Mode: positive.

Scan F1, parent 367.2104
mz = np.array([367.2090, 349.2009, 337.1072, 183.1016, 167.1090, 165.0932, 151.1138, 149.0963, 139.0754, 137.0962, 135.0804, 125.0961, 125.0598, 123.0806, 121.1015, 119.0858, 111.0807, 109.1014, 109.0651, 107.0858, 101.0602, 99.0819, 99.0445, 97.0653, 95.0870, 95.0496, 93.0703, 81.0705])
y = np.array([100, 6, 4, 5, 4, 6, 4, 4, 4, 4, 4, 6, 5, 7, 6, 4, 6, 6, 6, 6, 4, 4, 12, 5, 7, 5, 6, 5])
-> Precursor loses H2O to 349.2009. Small ions: 149.0963 C10H13O+, 137.0962 C9H13O+, 135.0804 C9H11O+, 125.0961 C8H13O+, 125.0598 C7H9O2+, 123.0806 C8H11O+, 121.1015 C9H13+, 119.0858 C9H11+, 111.0807 C7H11O+, 109.1014 C8H13+, 109.0651 C7H9O+, 107.0858 C8H11+, 101.0602 C5H9O2+, 99.0445 C5H7O2+, 97.0653 C6H9O+, 95.0496 C6H7O+, 93.0703 C7H9+, 81.0705 C6H9+. No confident formula. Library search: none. tR 3.6 min.

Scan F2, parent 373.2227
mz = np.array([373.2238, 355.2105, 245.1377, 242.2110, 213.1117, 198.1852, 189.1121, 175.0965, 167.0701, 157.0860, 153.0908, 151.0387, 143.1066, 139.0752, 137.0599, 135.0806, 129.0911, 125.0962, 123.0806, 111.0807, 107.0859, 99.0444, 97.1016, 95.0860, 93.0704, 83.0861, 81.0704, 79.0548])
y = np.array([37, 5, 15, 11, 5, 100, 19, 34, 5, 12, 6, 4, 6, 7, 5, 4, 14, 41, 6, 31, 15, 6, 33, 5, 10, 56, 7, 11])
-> Ion formula probably C19H33O7+. This scan alone may not settle the call. Estimated probability 0.79. tR 3.6 min.
Peaks: 79.0548: C6H7+; 81.0704: C6H9+; 83.0861: C6H11+; 93.0704: C7H9+; 95.0860: C7H11+; 97.1016: C7H13+; 99.0444: C5H7O2+; 107.0859: C8H11+; 111.0807: C7H11O+; 123.0806: C8H11O+; 125.0962: C8H13O+; 129.0911: C7H13O2+; 135.0806: C9H11O+; 137.0599: C8H9O2+; 139.0752: C8H11O2+; 143.1066: C8H15O2+; 151.0387: C8H7O3+; 153.0908: C9H13O2+; 157.0860: C8H13O3+; 167.0701: C9H11O3+; 175.0965: C8H15O4+; 189.1121: C9H17O4+; 213.1117: C11H17O4+; 245.1377: C12H21O5+; 355.2105: C19H31O6+ loss of H2O; 373.2238: C19H33O7+ (precursor)

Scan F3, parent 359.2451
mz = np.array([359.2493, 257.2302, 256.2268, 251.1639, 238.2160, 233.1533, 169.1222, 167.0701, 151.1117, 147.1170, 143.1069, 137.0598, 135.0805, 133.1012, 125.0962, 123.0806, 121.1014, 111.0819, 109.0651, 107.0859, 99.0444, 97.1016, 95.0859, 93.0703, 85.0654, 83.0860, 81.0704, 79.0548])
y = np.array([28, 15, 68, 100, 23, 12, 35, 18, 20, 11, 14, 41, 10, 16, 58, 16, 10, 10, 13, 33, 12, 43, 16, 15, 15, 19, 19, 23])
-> Small ions: 151.1117 C10H15O+, 147.1170 C11H15+, 143.1069 C8H15O2+, 135.0805 C9H11O+, 133.1012 C10H13+, 125.0962 C8H13O+, 123.0806 C8H11O+, 121.1014 C9H13+, 109.0651 C7H9O+, 107.0859 C8H11+, 99.0444 C5H7O2+, 97.1016 C7H13+, 95.0859 C7H11+, 93.0703 C7H9+, 85.0654 C5H9O+, 83.0860 C6H11+, 81.0704 C6H9+, 79.0548 C6H7+. No confident formula. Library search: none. tR 3.7 min.

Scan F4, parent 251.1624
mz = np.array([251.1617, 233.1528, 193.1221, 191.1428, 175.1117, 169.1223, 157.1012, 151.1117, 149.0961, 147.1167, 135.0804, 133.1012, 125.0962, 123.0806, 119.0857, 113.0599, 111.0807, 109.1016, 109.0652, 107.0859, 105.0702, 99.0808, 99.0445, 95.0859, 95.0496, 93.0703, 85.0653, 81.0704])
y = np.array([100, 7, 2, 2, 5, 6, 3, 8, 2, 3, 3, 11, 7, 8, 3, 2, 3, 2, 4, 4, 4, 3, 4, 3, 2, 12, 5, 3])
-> Precursor loses H2O to 233.1528. Small ions: 149.0961 C10H13O+, 147.1167 C11H15+, 133.1012 C10H13+, 125.0962 C8H13O+, 123.0806 C8H11O+, 113.0599 C6H9O2+, 111.0807 C7H11O+, 109.1016 C8H13+, 99.0808 C6H11O+, 99.0445 C5H7O2+, 95.0859 C7H11+, 85.0653 C5H9O+, 81.0704 C6H9+. Candidate ion formulas, none certain: C13H24NaO3+ (94% of fragment height). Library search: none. tR 3.6 min.

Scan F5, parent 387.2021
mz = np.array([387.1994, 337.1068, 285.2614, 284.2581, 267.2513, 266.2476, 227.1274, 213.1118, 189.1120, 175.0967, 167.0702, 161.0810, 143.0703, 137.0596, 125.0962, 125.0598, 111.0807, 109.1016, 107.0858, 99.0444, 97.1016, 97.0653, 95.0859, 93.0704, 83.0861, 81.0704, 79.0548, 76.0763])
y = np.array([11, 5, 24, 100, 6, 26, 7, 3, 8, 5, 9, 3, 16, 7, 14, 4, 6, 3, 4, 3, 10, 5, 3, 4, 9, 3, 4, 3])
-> Ion formula probably C19H31O8+. This scan alone may not settle the call. Some main peaks are unassigned, so the spectrum may be mixed. tR 3.6 min.

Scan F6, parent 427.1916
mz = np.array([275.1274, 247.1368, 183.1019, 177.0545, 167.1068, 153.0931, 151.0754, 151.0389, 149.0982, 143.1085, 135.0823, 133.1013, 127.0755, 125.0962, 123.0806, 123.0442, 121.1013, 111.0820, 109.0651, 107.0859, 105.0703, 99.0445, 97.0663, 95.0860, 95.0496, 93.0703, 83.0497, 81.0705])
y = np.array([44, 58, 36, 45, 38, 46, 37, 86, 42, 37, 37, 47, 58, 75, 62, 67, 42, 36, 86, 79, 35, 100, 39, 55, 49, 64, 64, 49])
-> Ion formula probably C19H32NaO9+. tR 3.6 min.
Peaks: 81.0705: C6H9+; 83.0497: C5H7O+; 93.0703: C7H9+; 95.0496: C6H7O+; 95.0860: C7H11+; 99.0445: C5H7O2+; 105.0703: C8H9+; 107.0859: C8H11+; 109.0651: C7H9O+; 121.1013: C9H13+; 123.0442: C7H7O2+; 123.0806: C8H11O+; 125.0962: C8H13O+; 127.0755: C7H11O2+; 133.1013: C10H13+; 151.0389: C8H7O3+; 151.0754: C9H11O2+; 167.1068: C10H15O2+; 177.0545: C10H9O3+; 183.1019: C10H15O3+; 275.1274: C16H19O4+

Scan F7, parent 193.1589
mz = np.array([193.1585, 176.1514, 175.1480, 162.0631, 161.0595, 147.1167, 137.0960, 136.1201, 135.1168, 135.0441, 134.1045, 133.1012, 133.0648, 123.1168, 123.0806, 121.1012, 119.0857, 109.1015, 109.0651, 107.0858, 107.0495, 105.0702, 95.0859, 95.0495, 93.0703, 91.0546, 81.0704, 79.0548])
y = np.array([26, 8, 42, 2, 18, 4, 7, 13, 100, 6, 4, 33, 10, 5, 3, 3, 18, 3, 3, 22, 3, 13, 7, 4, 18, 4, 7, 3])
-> C13H21O+; most likely C13H20O as [M+H]+. No structure assigned. Estimated probability 0.80. tR 3.6 min.
Possible structures for C13H20O [M+H]+ (probability): Ionone, CC(=O)C=CC1C(C)=CCCC1(C)C 0.10; 1-(3-methyl-6-prop-1-en-2-ylcyclohex-2-en-1-yl)propan-2-one, C=C(C)C1CCC(C)=CC1CC(C)=O 0.05; pseudoionone, CC(=O)C=CC=C(C)CCC=C(C)C 0.04; something else 0.81
Peaks: 81.0704: C6H9+; 93.0703: C7H9+; 95.0859: C7H11+ loss of C6H10O; 105.0702: C8H9+ loss of C5H12O; 107.0858: C8H11+ loss of C5H10O; 119.0857: C9H11+ loss of C4H10O; 123.1168: C9H15+ loss of C4H6O; 133.1012: C10H13+ loss of C3H8O; 135.1168: C10H15+ loss of C3H6O; 137.0960: C9H13O+ loss of C4H8; 147.1167: C11H15+ loss of C2H6O; 175.1480: C13H19+ loss of H2O; 193.1585: C13H21O+ (precursor)

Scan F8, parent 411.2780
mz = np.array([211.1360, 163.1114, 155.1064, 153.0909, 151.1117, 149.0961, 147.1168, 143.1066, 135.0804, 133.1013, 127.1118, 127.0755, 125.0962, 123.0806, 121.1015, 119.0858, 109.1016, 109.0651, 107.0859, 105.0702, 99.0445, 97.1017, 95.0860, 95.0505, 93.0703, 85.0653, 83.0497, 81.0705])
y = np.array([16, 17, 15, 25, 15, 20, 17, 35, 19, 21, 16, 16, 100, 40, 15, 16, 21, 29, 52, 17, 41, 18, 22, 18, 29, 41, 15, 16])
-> Small ions: 149.0961 C10H13O+, 147.1168 C11H15+, 135.0804 C9H11O+, 133.1013 C10H13+, 127.1118 C8H15O+, 127.0755 C7H11O2+, 125.0962 C8H13O+, 123.0806 C8H11O+, 121.1015 C9H13+, 119.0858 C9H11+, 109.1016 C8H13+, 109.0651 C7H9O+, 107.0859 C8H11+, 105.0702 C8H9+, 99.0445 C5H7O2+, 97.1017 C7H13+, 95.0860 C7H11+, 93.0703 C7H9+, 85.0653 C5H9O+, 83.0497 C5H7O+, 81.0705 C6H9+. No confident formula. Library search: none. tR 3.7 min.

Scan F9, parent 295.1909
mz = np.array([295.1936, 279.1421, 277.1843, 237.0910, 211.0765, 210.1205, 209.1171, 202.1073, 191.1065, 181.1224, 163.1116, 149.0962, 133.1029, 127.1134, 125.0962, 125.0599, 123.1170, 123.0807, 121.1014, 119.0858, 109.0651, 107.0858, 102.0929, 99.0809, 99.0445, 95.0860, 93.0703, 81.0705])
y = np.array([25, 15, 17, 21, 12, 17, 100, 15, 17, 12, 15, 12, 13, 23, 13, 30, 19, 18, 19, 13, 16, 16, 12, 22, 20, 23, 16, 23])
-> C17H27O4+; most likely C17H26O4 as [M+H]+. No structure assigned. Estimated probability 0.87. tR 3.5 min.
Peaks: 81.0705: C6H9+; 93.0703: C7H9+; 95.0860: C7H11+; 99.0445: C5H7O2+; 99.0809: C6H11O+; 107.0858: C8H11+; 109.0651: C7H9O+; 119.0858: C9H11+; 121.1014: C9H13+; 123.0807: C8H11O+; 123.1170: C9H15+; 125.0599: C7H9O2+; 125.0962: C8H13O+; 149.0962: C10H13O+; 163.1116: C11H15O+; 181.1224: C11H17O2+; 191.1065: C12H15O2+; 209.1171: C12H17O3+ loss of C5H10O; 295.1936: C17H27O4+ (precursor)

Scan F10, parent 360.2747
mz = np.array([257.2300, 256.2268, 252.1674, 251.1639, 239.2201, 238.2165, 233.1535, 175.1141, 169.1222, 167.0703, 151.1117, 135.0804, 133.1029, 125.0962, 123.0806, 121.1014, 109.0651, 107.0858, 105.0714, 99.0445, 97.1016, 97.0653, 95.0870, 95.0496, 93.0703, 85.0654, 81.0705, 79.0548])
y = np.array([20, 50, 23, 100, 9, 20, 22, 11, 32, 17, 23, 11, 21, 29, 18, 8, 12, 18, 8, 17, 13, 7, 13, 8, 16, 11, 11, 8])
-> Ion formula probably C19H38NO5+. This ion alone may not settle the call. Estimated probability 0.50. tR 3.6 min.
Peaks: 79.0548: C6H7+; 81.0705: C6H9+; 85.0654: C5H9O+; 93.0703: C7H9+; 95.0496: C6H7O+; 97.0653: C6H9O+; 97.1016: C7H13+; 99.0445: C5H7O2+; 107.0858: C8H11+; 109.0651: C7H9O+; 121.1014: C9H13+; 123.0806: C8H11O+; 125.0962: C8H13O+; 135.0804: C9H11O+; 151.1117: C10H15O+; 167.0703: C9H11O3+; 169.1222: C10H17O2+; 238.2165: C15H28NO+; 256.2268: C15H30NO2+

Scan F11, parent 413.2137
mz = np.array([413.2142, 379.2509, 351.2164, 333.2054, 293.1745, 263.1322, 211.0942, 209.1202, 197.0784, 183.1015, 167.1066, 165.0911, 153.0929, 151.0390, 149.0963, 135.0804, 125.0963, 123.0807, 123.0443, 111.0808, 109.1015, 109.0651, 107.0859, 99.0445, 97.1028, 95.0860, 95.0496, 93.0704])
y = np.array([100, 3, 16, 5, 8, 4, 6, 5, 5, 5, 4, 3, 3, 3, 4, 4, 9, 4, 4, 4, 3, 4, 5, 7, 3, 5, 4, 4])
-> Ion formula probably C19H34NaO8+. This ion alone may not settle the call. Estimated probability 0.70. tR 3.6 min.
Peaks: 93.0704: C7H9+; 95.0496: C6H7O+; 95.0860: C7H11+; 99.0445: C5H7O2+; 107.0859: C8H11+; 109.0651: C7H9O+; 109.1015: C8H13+; 111.0808: C7H11O+; 123.0443: C7H7O2+; 123.0807: C8H11O+; 125.0963: C8H13O+; 135.0804: C9H11O+; 149.0963: C10H13O+; 151.0390: C8H7O3+; 165.0911: C10H13O2+; 167.1066: C10H15O2+; 183.1015: C10H15O3+; 197.0784: C8H14NaO4+; 211.0942: C9H16NaO4+; 293.1745: C17H25O4+; 333.2054: C18H30NaO4+ loss of CH4O4; 413.2142: C19H34NaO8+ (precursor)

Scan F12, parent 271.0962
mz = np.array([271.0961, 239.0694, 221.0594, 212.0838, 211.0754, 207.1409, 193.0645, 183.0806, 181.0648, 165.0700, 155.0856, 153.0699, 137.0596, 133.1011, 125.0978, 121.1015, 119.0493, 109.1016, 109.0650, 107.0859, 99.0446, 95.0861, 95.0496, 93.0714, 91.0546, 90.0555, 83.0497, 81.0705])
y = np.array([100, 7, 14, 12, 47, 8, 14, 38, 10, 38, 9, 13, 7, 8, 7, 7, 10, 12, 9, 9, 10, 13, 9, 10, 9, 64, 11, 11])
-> Ion formula C16H15O4+; adduct and structure open. Estimated probability 0.99. tR 3.5 min.
Peaks: 81.0705: C6H9+; 83.0497: C5H7O+; 91.0546: C7H7+; 95.0496: C6H7O+; 99.0446: C5H7O2+; 107.0859: C8H11+; 109.0650: C7H9O+; 119.0493: C8H7O+; 137.0596: C8H9O2+; 153.0699: C12H9+; 155.0856: C12H11+; 165.0700: C13H9+; 181.0648: C13H9O+ loss of C3H6O3; 183.0806: C13H11O+ loss of C3H4O3; 193.0645: C14H9O+ loss of C2H6O3; 211.0754: C14H11O2+ loss of C2H4O2; 212.0838: C14H12O2+•; 221.0594: C15H9O2+ loss of CH6O2; 239.0694: C15H11O3+ loss of CH4O; 271.0961: C16H15O4+ (precursor)

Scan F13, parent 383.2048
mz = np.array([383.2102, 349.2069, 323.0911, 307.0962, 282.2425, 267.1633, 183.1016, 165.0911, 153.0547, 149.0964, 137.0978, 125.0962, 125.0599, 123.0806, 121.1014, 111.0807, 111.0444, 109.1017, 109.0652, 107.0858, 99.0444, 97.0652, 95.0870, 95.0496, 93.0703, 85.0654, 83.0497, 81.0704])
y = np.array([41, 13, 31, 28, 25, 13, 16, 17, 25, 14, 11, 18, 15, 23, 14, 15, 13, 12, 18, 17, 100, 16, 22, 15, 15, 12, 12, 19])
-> Ion formula probably C18H32NaO7+. The call may need more than this one scan. Estimated probability 0.64. tR 3.6 min.
Possible structures for C18H32O7 [M+Na]+ (probability): Tributyl citrate, CCCCOC(=O)CC(O)(CC(=O)OCCCC)C(=O)OCCCC 0.43; something else 0.57
Peaks: 81.0704: C6H9+; 83.0497: C5H7O+; 85.0654: C5H9O+; 93.0703: C7H9+; 95.0496: C6H7O+; 97.0652: C6H9O+; 99.0444: C5H7O2+; 107.0858: C8H11+; 109.0652: C7H9O+; 109.1017: C8H13+; 111.0444: C6H7O2+; 111.0807: C7H11O+; 121.1014: C9H13+; 123.0806: C8H11O+; 125.0599: C7H9O2+; 125.0962: C8H13O+; 149.0964: C10H13O+; 153.0547: C8H9O3+; 165.0911: C10H13O2+; 183.1016: C10H15O3+

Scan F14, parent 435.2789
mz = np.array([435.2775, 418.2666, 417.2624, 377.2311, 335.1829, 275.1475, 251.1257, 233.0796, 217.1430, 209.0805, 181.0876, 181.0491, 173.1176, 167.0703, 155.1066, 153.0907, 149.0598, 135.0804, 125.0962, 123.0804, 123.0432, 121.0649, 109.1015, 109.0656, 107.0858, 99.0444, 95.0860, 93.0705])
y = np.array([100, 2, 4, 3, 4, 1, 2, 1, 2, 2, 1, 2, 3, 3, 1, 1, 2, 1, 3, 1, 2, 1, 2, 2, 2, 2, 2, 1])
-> Small ions: 173.1176 C9H17O3+, 125.0962 C8H13O+, 123.0804 C8H11O+, 121.0649 C8H9O+, 109.1015 C8H13+, 109.0656 C7H9O+, 107.0858 C8H11+, 99.0444 C5H7O2+, 95.0860 C7H11+, 93.0705 C7H9+. No confident formula. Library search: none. tR 3.6 min.

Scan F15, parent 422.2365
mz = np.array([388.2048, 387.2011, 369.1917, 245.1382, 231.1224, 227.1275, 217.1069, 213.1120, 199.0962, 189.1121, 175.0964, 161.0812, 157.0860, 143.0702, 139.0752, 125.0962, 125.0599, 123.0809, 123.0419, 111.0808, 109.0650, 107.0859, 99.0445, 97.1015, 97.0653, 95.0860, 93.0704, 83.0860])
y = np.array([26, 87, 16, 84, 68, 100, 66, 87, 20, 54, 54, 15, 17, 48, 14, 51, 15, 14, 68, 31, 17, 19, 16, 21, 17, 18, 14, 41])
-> Ion formula probably C19H36NO9+. tR 3.6 min.
Peaks: 83.0860: C6H11+; 93.0704: C7H9+; 95.0860: C7H11+; 97.0653: C6H9O+; 97.1015: C7H13+; 99.0445: C5H7O2+; 107.0859: C8H11+; 109.0650: C7H9O+; 111.0808: C7H11O+; 123.0809: C8H11O+; 125.0599: C7H9O2+; 125.0962: C8H13O+; 139.0752: C8H11O2+; 143.0702: C7H11O3+; 157.0860: C8H13O3+; 161.0812: C7H13O4+; 175.0964: C8H15O4+; 189.1121: C9H17O4+; 199.0962: C10H15O4+; 213.1120: C11H17O4+; 217.1069: C10H17O5+; 227.1275: C12H19O4+; 231.1224: C11H19O5+; 245.1382: C12H21O5+; 369.1917: C19H29O7+ loss of 2 H2O + NH3; 387.2011: C19H31O8+ loss of H2O + NH3

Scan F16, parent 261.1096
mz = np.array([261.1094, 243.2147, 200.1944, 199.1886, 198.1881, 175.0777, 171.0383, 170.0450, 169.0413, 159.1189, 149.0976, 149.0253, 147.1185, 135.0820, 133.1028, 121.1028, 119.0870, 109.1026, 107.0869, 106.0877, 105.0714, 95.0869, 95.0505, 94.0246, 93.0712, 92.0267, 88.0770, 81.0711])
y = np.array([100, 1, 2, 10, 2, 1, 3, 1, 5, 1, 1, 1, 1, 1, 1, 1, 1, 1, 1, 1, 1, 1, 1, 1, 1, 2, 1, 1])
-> Ion formula C13H18NaO4+; adduct and structure open. This ion alone may not settle the call. tR 3.6 min.

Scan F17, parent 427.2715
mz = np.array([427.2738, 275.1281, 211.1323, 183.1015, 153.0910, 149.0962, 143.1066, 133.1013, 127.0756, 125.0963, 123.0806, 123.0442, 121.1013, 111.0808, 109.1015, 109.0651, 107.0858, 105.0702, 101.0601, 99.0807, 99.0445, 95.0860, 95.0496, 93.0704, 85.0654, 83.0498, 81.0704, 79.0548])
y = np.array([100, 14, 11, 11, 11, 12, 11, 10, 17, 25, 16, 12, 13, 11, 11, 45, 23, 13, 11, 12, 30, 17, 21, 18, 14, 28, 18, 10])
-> Small ions: 149.0962 C10H13O+, 133.1013 C10H13+, 127.0756 C7H11O2+, 125.0963 C8H13O+, 123.0806 C8H11O+, 123.0442 C7H7O2+, 121.1013 C9H13+, 111.0808 C7H11O+, 109.1015 C8H13+, 109.0651 C7H9O+, 107.0858 C8H11+, 105.0702 C8H9+, 101.0601 C5H9O2+, 99.0807 C6H11O+, 99.0445 C5H7O2+, 95.0860 C7H11+, 95.0496 C6H7O+, 93.0704 C7H9+, 85.0654 C5H9O+, 83.0498 C5H7O+, 81.0704 C6H9+, 79.0548 C6H7+. No confident formula. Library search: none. tR 3.7 min.

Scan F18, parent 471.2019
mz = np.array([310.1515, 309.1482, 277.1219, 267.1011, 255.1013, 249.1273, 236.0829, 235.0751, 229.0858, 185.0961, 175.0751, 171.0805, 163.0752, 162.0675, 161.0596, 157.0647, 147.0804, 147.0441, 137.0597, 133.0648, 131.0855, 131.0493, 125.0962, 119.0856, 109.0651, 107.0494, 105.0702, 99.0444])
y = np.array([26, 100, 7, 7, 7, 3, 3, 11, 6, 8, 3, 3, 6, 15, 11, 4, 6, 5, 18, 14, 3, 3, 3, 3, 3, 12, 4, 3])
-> Ion formula probably C26H31O8+. Estimated probability 0.75. tR 3.6 min.
Peaks: 107.0494: C7H7O+; 133.0648: C9H9O+; 137.0597: C8H9O2+; 147.0441: C9H7O2+; 147.0804: C10H11O+; 161.0596: C10H9O2+; 162.0675: C10H10O2+•; 163.0752: C10H11O2+; 185.0961: C13H13O+; 229.0858: C14H13O3+; 235.0751: C16H11O2+; 255.1013: C16H15O3+; 267.1011: C17H15O3+; 277.1219: C19H17O2+; 309.1482: C20H21O3+

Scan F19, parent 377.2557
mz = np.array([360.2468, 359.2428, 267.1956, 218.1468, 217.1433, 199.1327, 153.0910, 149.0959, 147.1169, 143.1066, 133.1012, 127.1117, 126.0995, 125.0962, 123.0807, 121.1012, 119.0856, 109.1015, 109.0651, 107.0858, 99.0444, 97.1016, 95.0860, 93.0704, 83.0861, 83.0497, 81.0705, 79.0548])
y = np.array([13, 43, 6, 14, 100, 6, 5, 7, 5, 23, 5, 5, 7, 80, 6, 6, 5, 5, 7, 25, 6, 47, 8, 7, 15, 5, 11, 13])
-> Small ions: 147.1169 C11H15+, 133.1012 C10H13+, 127.1117 C8H15O+, 125.0962 C8H13O+, 123.0807 C8H11O+, 121.1012 C9H13+, 119.0856 C9H11+, 109.0651 C7H9O+, 107.0858 C8H11+, 99.0444 C5H7O2+, 97.1016 C7H13+, 95.0860 C7H11+, 93.0704 C7H9+, 83.0861 C6H11+, 81.0705 C6H9+, 79.0548 C6H7+. Candidate ion formulas, none certain: C20H33N4O3+ (80% of fragment height). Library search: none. tR 3.6 min.

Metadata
Source: Homo sapiens
Instrument: Q Exactive
Preparation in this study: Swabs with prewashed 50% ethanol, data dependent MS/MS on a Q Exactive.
Material: skin or object surface swab
Extract: 50% ethanol swab
Data set: MS Group 4 Person 4.1 through 4.4
